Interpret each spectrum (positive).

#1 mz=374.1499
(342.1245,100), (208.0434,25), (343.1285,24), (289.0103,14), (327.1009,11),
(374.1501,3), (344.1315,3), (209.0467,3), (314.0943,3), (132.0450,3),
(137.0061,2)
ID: Precursor loses CH4O to 342.1245. Ranked ion formulas (unconfirmed): C19H21FN3O4+ 0.14. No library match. tR 18.2 min.

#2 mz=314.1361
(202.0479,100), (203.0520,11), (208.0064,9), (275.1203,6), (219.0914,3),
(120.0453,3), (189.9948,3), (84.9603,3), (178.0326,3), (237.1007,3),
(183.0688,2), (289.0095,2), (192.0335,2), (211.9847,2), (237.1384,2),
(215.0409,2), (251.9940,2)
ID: Best ion formula, uncertain: C16H21NNaO4+. (p = 0.63). tR 18.2 min.
Assigned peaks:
  202.0479 C9H9NNaO3+

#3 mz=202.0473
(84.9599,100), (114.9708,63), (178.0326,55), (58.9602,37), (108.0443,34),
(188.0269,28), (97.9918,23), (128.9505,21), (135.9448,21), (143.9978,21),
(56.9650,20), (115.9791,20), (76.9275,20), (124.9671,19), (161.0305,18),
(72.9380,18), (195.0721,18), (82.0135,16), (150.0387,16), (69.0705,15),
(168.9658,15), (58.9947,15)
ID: By mass alone: 108.0443 C6H6NO+. No formula scored well. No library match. tR 18.2 min.

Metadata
Source: Pseudomonas protegens
Instrument: maXis
Preparation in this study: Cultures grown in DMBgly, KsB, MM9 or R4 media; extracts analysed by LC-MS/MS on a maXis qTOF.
Medium: DMBgly
Strain: Pf5
Title: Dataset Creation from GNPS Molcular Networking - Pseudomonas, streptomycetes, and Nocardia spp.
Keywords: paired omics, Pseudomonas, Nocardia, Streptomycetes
